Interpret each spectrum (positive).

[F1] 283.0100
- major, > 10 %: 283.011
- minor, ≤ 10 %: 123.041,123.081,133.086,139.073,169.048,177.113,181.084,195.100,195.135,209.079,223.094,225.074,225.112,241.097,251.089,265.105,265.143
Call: No confident match or formula. It comes off at 2.7 min.

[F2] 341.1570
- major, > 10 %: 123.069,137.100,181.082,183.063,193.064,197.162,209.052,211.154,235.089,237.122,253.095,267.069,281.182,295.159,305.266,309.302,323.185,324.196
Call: Ion formula probably C15H26NaO7+. A better scan would help confirm this. Some main peaks are unassigned, so the spectrum may be mixed. It comes off at 2.8 min.

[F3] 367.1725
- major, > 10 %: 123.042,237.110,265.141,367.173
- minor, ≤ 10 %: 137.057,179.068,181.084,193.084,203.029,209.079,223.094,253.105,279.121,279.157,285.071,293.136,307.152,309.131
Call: C17H28NaO7+; most likely C17H28O7 as [M+Na]+. No structure assigned. It comes off at 2.6 min.
Annotated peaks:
  123.042 C5H8NaO2+
  137.057 C6H10NaO2+
  179.068 C8H12NaO3+
  181.084 C8H14NaO3+
  193.084 C9H14NaO3+
  209.079 C9H14NaO4+
  223.094 C10H16NaO4+
  237.110 C11H18NaO4+
  253.105 C11H18NaO5+
  265.141 C13H22NaO4+
  279.121 C13H20NaO5+ (C4H8O2 lost)
  279.157 C14H24NaO4+ (C3H4O3 lost)
  293.136 C14H22NaO5+ (C3H6O2 lost)
  307.152 C15H24NaO5+ (C2H4O2 lost)
  309.131 C14H22NaO6+ (C3H6O lost)
  367.173 precursor

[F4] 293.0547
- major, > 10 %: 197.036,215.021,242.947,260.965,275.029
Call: Likely inorganic or metal-containing ion. A better scan would help confirm this. It comes off at 2.5 min.

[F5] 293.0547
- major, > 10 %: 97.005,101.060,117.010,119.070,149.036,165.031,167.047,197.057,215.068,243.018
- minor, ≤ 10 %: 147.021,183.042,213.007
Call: Likely inorganic or metal-containing ion. A better scan would help confirm this. It comes off at 2.5 min.

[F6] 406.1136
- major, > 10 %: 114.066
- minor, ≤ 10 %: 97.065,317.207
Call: Small ions: 114.066 C4H8N3O+. Candidate ion formulas, none certain: C20H16N5O5+ 0.11. It comes off at 2.5 min.

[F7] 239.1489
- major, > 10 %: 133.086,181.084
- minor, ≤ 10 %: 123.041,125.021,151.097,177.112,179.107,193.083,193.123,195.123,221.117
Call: [M+H]+ of C10H22O6, probably pentaethylene glycol, OCCOCCOCCOCCOCCO. Class: Organooxygen compounds. It comes off at 2.5 min.
Candidates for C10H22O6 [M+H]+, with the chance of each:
  0.87 pentaethylene glycol, OCCOCCOCCOCCOCCO
  0.13 none of these
Annotated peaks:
  133.086 C6H13O3+ from *CCOCCOCCO
  151.097 C6H15O4+ from *OCCOCCOCCO
  177.112 C8H17O4+ from *CCOCCOCCOCCO
  195.123 C8H19O5+ (C2H4O lost)

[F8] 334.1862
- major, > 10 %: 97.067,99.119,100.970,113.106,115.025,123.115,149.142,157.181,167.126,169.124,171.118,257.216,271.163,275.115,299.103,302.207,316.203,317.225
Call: Ion formula probably C15H28NO7+. A better scan would help confirm this. Some main peaks are unassigned, so the spectrum may be mixed. It comes off at 2.8 min.

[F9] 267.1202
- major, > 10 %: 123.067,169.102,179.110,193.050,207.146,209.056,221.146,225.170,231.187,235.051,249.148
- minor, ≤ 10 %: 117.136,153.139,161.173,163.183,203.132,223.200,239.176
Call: Ion formula probably C12H20NaO5+. A better scan would help confirm this. Some main peaks are unassigned, so the spectrum may be mixed. It comes off at 2.8 min.

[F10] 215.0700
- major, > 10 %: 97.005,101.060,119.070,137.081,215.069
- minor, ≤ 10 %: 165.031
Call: Small ions: 137.081 C5H13O4+, 119.070 C5H11O3+. It comes off at 2.5 min.

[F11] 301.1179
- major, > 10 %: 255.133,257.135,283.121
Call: Ion formula probably C16H17N2O4+. Some main peaks are unassigned, so the spectrum may be mixed. It comes off at 2.4 min.

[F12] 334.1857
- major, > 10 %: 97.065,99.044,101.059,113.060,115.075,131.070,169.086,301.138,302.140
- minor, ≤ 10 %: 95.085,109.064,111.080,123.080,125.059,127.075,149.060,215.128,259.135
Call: Ion formula probably C15H28NO7+. This spectrum alone may not be enough to confirm it. It comes off at 2.5 min.
Annotated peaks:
  95.085 C7H11+
  97.065 C6H9O+
  99.044 C5H7O2+
  101.059 C5H9O2+
  109.064 C7H9O+
  111.080 C7H11O+
  113.060 C6H9O2+
  115.075 C6H11O2+
  123.080 C8H11O+
  125.059 C7H9O2+
  127.075 C7H11O2+
  131.070 C6H11O3+
  149.060 C9H9O2+
  169.086 C9H13O3+
  215.128 C11H19O4+

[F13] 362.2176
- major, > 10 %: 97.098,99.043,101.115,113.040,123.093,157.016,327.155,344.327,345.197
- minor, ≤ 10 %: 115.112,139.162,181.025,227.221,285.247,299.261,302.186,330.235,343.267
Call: Ion formula probably C17H32NO7+. A better scan would help confirm this. Some main peaks are unassigned, so the spectrum may be mixed. It comes off at 2.9 min.

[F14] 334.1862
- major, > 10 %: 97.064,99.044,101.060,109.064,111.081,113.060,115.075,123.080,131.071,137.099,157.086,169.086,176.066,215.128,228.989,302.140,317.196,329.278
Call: C15H28NO7+; most likely C15H24O7 as [M+NH4]+. No structure assigned. A better scan would help confirm this. It comes off at 2.8 min.
Annotated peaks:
  97.064 C6H9O+
  99.044 C5H7O2+
  101.060 C5H9O2+
  109.064 C7H9O+
  111.081 C7H11O+
  113.060 C6H9O2+
  115.075 C6H11O2+
  123.080 C8H11O+
  131.071 C6H11O3+
  157.086 C8H13O3+
  169.086 C9H13O3+
  215.128 C11H19O4+

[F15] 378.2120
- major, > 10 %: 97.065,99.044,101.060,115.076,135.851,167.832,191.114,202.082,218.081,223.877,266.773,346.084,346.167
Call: Ion formula probably C17H32NO8+. This ion alone may not settle the call. It comes off at 2.6 min.

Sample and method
Organism: Homo sapiens
Mass spectrometer: LTQ Velos ETD
Preparation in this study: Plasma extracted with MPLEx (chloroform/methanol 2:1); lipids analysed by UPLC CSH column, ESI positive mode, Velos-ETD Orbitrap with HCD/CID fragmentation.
Material: blood plasma
Method: LC-MS/MS lipidomics, positive mode
Dataset: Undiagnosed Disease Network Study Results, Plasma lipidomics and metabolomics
